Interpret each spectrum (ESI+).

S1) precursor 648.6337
strong (>30%): 630.617 [C42H80NO2+ loss of H2O] 264.267 [C18H34N+]
medium (5-30%): 631.617 612.602 367.315 236.233
weak (<5%): 631.561
Annotation: Tentatively the lipid Cer 42:2;O2 (C42H81NO3, [M+H]+). RT = 7.2 min

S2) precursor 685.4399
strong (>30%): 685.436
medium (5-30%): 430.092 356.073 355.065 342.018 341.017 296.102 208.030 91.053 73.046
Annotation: Ion formula probably C42H63NaO4P+. Another ion of the same compound would help confirm this. RT = 6.6 min

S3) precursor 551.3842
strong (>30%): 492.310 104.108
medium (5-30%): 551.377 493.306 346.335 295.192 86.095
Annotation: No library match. Formula candidates: C27H56N2O7P+ 0.11. Small ions: 104.108 C5H14NO+, 86.095 C5H12N+. Commonly read as 104.108 (choline), though other structures fit. RT = 3.6 min

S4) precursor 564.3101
strong (>30%): 564.308 505.234 [C25H39NaO7P+ loss of C3H9N]
medium (5-30%): 547.327 503.320 483.153 388.136 385.295 227.018 104.108 [C5H14NO+] 86.095 [C5H12N+]
Annotation: Likely the lipid LPC 20:5 (C28H48NO7P, [M+Na]+). RT = 3.1 min

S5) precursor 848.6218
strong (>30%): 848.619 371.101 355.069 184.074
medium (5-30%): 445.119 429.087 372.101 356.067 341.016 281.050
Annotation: Composition C49H87NO8P+; not identified further. RT = 6.6 min

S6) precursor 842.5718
strong (>30%): 842.568 [C47H82NNaO8P+ (precursor)]
medium (5-30%): 784.590 783.494 [C44H73NaO8P+ loss of C3H9N]
weak (<5%): 829.549 785.596 659.496
Annotation: Likely formula C47H82NO8P ([M+Na]+, ion C47H82NNaO8P+). Class: Glycerophospholipids. A better scan would help confirm this. RT = 6.3 min

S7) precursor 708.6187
strong (>30%): 655.566 [C43H75O4+ loss of 2 H2O + NH3]
medium (5-30%): 656.572 638.560 [C43H74O3+•] 637.547 363.297 321.247 121.100 [C9H13+]
weak (<5%): 659.637 639.042
Annotation: Likely formula C43H78O6 ([M+NH4]+, ion C43H82NO6+). Class: Steroids and steroid derivatives. RT = 4.3 min.
Structure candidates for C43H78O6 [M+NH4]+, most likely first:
  CC(CCC(=O)OCCCCCCCCCCCCCCCCCCCO)C1CCC2C3C(O)CC4CC(O)CCC4(C)C3CC(O)C12C (in silico), p=13%
  CCCCCCCCCCCCCCCC(=O)OCC(C)C(O)CCC(C)C1CCC2C3C(O)CC4CC(O)CCC4(C)C3CC(O)C12C (in silico), p=3%
  not listed, p=84%

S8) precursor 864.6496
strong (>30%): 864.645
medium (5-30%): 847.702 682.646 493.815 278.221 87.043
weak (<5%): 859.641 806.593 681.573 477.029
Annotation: Ion formula probably C50H91NO8P+. A better scan would help confirm this. RT = 7.0 min

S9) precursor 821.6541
strong (>30%): 821.648 [C46H91N2NaO6P+ (precursor)]
medium (5-30%): 763.576 [C42H81N2NaO6P+ loss of C4H10] 762.571 681.576 680.569 329.183 282.051 86.097 [C5H12N+] 76.075 [C3H10NO+]
weak (<5%): 298.289
Annotation: Likely formula C46H91N2O6P ([M+Na]+, ion C46H91N2NaO6P+). A better scan would help confirm this. RT = 6.8 min

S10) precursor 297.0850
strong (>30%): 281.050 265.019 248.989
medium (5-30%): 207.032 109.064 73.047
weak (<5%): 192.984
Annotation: Reads as siloxane background ion. RT = 3.5 min

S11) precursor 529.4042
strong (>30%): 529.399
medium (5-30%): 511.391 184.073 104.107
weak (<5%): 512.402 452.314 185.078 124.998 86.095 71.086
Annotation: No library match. Formula: undetermined. Mass differences fit H2O to 511.391. Small ions: 104.107 C5H14NO+. Commonly read as 104.107 (choline), though other structures fit. RT = 3.6 min

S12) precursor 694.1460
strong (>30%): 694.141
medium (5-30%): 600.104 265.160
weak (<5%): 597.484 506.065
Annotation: Tentatively c1ccc(OP2(Oc3ccccc3)=NP(Oc3ccccc3)(Oc3ccccc3)=NP(Oc3ccccc3)(Oc3ccccc3)=N2)cc1 (C36H30N3O6P3, [M+H]+). RT = 4.1 min

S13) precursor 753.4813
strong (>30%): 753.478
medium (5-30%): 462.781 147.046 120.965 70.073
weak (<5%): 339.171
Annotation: Ion formula probably C36H74KO13+. Another ion of the same compound would help confirm this. RT = 2.8 min

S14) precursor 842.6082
strong (>30%): 842.603 [C48H86NNaO7P+ (precursor)]
medium (5-30%): 783.528 [C45H77NaO7P+ loss of C3H9N] 86.095
weak (<5%): 701.537 682.116 680.615 675.222 659.533 628.524 146.981 [C2H5NaO4P+]
Annotation: Likely formula C48H86NO7P ([M+Na]+, ion C48H86NNaO7P+). RT = 6.6 min

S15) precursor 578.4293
strong (>30%): 543.385 305.248 [C20H33O2+]
medium (5-30%): 393.296 366.270 243.212 [C18H27+] 175.098 [C11H13NO+•] 88.048
weak (<5%): 560.379 306.249
Annotation: Ion formula probably C28H61NNaO9+. Another ion of the same compound would help confirm this. RT = 3.0 min

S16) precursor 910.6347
strong (>30%): 910.629 [C52H90NNaO8P+ (precursor)] 851.556 [C49H81NaO8P+ loss of C3H9N]
medium (5-30%): 825.554 727.567 705.575 429.088 356.071 343.026 282.049 [C10H14NNaO5P+] 281.052
Annotation: Tentatively the lipid PC 44:7 (C52H90NO8P, [M+Na]+). RT = 6.7 min

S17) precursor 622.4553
strong (>30%): 622.449 [C30H65NNaO10+ (precursor)] 587.413 306.251 305.245
medium (5-30%): 327.201 [C14H31O8+] 184.073 99.046 89.061 87.041 81.070 [C6H9+]
Annotation: Ion formula probably C30H65NNaO10+. Another ion of the same compound would help confirm this. RT = 3.0 min

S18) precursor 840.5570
strong (>30%): 840.549 [C47H80NNaO8P+ (precursor)]
medium (5-30%): 783.574 782.566 781.475 [C44H71NaO8P+ loss of C3H9N] 656.554 184.074 [C12H10NO+] 86.097 [C5H12N+]
weak (<5%): 803.543 782.484 [C44H72NaO8P+•] 117.054 [C5H9O3+]
Annotation: Ion formula probably C47H80NNaO8P+. A better scan would help confirm this. RT = 6.1 min

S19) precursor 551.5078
strong (>30%): 551.503 [C35H67O4+ (precursor)]
medium (5-30%): 298.344 71.085 [C5H11+]
weak (<5%): 201.167 95.086 [C7H11+] 83.086 [C6H11+]
Annotation: Ion formula probably C35H67O4+. RT = 7.0 min

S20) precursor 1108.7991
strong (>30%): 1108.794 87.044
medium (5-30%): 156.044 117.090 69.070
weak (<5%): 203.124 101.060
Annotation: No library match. Formula: undetermined. Small ions: 87.044 C4H7O2+, 69.070 C5H9+. RT = 3.3 min

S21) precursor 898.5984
strong (>30%): 898.593 [C52H85NO9P+ (precursor)] 184.073 [C5H15NO4P+]
medium (5-30%): 756.518 [C41H75NO9P+ loss of C11H10] 588.361
Annotation: Tentatively the lipid PC 44:10;O (C52H84NO9P, [M+H]+). RT = 4.6 min

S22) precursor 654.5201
strong (>30%): 654.511 [C34H72NO10+ (precursor)] 637.488 [C34H69O10+ loss of NH3] 377.304 311.294 [C20H39O2+]
medium (5-30%): 593.464 [C32H65O9+ loss of C2H7NO] 564.087 376.318 356.065 147.067 89.061
Annotation: Ion formula probably C34H72NO10+. RT = 4.7 min

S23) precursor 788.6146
strong (>30%): 788.612 [C40H86NO13+ (precursor)] 173.153 [C10H21O2+]
medium (5-30%): 347.281 [C19H39O5+] 291.218 [C15H31O5+] 233.173 117.091 [C6H13O2+] 115.076 97.063
weak (<5%): 115.112 [C7H15O+]
Annotation: Likely formula C40H82O13 ([M+NH4]+, ion C40H86NO13+). A better scan would help confirm this. RT = 3.5 min.
Structure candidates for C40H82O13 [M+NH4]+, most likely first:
  CCCCOCC(C)OCC(C)OCC(C)OCC(C)OCC(C)OCC(C)OCC(C)OCC(C)OCC(C)OCC(C)OCC(C)OCC(C)O, p=40%
  CCCCOC(C)COC(C)COC(C)COC(C)COC(C)COC(C)COC(C)COC(C)COC(C)COC(C)COC(C)COC(C)CO, p=12%
  not listed, p=48%

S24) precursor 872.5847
strong (>30%): 872.578 [C50H83NO9P+ (precursor)]
medium (5-30%): 199.133 [C11H19O3+] 184.075 [C12H10NO+]
Annotation: Ion formula probably C50H83NO9P+. A better scan would help confirm this. RT = 4.4 min

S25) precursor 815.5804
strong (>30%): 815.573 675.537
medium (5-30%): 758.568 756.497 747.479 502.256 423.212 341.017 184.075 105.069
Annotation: Ion formula probably C46H82NNaO7P+. The selected precursor is its M+1 isotope peak. RT = 6.3 min

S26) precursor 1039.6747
strong (>30%): 1039.666 [C52H101N2O14P2+ (precursor)]
medium (5-30%): 544.341 518.321 428.318 104.107 [C5H14NO+]
weak (<5%): 876.389 459.243 339.290
Annotation: Tentatively the lipid LPC 18:2 (C26H50NO7P, [2M+H]+). Another ion of the same compound would help confirm this. RT = 3.7 min

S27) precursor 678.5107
strong (>30%): 678.508 [C36H73NO8P+ (precursor)] 184.073 [C5H15NO4P+]
medium (5-30%): 468.309 [C22H47NO7P+] 435.366 227.203
Annotation: Likely the lipid PC 28:0 (C36H72NO8P, [M+H]+). RT = 5.8 min

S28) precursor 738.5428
strong (>30%): 738.537 [C38H76NO12+ (precursor)] 307.264 [C20H35O2+]
medium (5-30%): 721.504 [C38H73O12+ loss of NH3] 308.266 131.070 [C6H11O3+] 89.058 73.066 [C4H9O+] 71.050 [C4H7O+]
weak (<5%): 261.203 185.075
Annotation: Tentatively CCCCCC=CCC=CCCCCCCCC(=O)OCCOCCOCCOCCOCCOCCOCCOCCOCCOCCO or a related isomer (C38H72O12, [M+NH4]+). A better scan would help confirm this. RT = 3.7 min.
Structure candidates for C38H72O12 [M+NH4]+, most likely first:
  CCCCCC=CCC=CCCCCCCCC(=O)OCCOCCOCCOCCOCCOCCOCCOCCOCCOCCO, p=67%
  not listed, p=33%

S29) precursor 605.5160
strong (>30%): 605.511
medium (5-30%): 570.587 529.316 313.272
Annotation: Composition C36H70NaO5+; not identified further. Another ion of the same compound would help confirm this. RT = 7.1 min

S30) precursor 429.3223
strong (>30%): 429.319 [C22H46NaO6+ (precursor)]
medium (5-30%): 377.297 342.020 332.293 71.085 [C5H11+]
weak (<5%): 411.213
Annotation: Tentatively Laureth-5, CCCCCCCCCCCCOCCOCCOCCOCCOCCO or a related isomer (C22H46O6, [M+Na]+). Another ion of the same compound would help confirm this. RT = 3.1 min

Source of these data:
Mass spectrometer: 6560 Q-TOF LC/MS
Study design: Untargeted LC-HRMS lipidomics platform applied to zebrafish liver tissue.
Run details: run type: pooled QC
Title: Lipidomics of zebrafish liver tissues
